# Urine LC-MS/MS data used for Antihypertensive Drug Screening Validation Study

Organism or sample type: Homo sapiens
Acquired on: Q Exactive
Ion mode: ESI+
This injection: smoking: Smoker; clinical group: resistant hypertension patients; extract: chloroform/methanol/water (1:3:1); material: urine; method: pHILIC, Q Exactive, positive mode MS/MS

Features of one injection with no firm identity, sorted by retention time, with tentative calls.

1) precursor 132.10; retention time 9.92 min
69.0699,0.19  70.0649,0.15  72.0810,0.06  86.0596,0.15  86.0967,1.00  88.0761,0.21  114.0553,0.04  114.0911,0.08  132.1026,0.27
By mass alone: 114.0911 C6H12NO+, 88.0761 C4H10NO+, 86.0596 C4H8NO+, 70.0649 C4H8N+, 69.0699 C5H9+. No confident formula. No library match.

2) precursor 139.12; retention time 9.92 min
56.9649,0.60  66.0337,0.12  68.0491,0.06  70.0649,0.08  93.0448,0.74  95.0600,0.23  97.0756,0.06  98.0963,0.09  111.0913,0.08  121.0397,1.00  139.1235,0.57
No confident formula. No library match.

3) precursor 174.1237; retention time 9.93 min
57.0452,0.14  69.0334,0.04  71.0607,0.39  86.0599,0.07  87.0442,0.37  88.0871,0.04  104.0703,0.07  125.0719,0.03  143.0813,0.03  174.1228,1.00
By mass alone: 143.0813 C6H11N2O2+, 104.0703 C4H10NO2+, 88.0871 C3H10N3+, 87.0442 C4H7O2+, 86.0599 C4H8NO+, 71.0607 C3H7N2+, 69.0334 C4H5O+, 57.0452 C2H5N2+. No confident formula. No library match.

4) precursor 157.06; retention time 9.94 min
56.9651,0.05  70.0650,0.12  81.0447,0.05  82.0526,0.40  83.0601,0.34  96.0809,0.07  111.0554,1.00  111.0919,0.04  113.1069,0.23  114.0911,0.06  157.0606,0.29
By mass alone: 111.0554 C5H7N2O+, 83.0601 C4H7N2+, 81.0447 C4H5N2+, 70.0650 C4H8N+. No confident formula. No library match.

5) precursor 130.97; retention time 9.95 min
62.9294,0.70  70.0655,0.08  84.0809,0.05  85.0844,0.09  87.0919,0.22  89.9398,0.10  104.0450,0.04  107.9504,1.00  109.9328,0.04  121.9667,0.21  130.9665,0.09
Reads as inorganic or metal-containing ion. Estimated probability 0.80.

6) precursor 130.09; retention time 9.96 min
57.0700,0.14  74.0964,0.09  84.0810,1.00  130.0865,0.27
No confident formula. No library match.

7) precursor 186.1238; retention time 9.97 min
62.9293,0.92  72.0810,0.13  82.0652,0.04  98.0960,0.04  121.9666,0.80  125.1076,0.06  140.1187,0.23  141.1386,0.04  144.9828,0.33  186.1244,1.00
By mass alone: 140.1187 C7H14N3+, 125.1076 C7H13N2+, 72.0810 C4H10N+. No confident formula. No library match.

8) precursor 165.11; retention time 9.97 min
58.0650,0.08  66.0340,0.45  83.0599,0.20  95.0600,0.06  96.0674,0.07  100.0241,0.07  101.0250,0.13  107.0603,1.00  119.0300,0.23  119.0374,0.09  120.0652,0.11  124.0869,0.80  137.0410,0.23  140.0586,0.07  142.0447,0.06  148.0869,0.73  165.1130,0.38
By mass alone: 120.0652 C4H10NO3+, 83.0599 C4H7N2+, 58.0650 C3H8N+. No confident formula. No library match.

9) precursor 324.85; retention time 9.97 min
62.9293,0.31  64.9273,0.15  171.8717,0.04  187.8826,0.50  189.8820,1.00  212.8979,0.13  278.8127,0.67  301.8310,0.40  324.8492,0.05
Reads as inorganic or metal-containing ion. Estimated probability 0.80.

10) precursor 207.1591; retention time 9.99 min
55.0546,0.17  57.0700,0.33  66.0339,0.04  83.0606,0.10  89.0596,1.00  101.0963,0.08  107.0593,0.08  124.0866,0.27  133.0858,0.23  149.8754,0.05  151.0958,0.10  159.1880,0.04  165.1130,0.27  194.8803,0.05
By mass alone: 133.0858 C6H13O3+, 124.0866 C6H10N3+, 101.0963 C6H13O+, 89.0596 C4H9O2+, 83.0606 C4H7N2+, 57.0700 C4H9+. No confident formula. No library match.

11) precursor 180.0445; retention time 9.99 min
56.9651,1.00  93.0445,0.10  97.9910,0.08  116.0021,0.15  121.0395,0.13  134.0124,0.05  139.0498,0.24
Probably not a sample metabolite as such: calcium adduct ion, CaC6H10N3O+. Estimated probability 0.90.

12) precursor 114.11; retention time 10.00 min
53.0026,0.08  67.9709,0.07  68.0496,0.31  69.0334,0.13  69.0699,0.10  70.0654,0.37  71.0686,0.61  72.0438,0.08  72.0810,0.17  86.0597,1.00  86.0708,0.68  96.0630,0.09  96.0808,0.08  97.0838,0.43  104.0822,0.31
No confident formula. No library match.

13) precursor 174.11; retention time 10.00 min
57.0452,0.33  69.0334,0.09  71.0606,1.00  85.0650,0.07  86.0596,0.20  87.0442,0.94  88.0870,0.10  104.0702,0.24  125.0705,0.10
By mass alone: 104.0702 C4H10NO2+. No confident formula. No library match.

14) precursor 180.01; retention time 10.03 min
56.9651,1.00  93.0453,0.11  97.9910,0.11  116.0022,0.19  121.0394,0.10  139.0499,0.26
No confident formula. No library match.

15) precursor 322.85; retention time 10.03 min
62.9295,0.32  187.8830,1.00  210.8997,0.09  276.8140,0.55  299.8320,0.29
Reads as inorganic or metal-containing ion. Estimated probability 0.80.
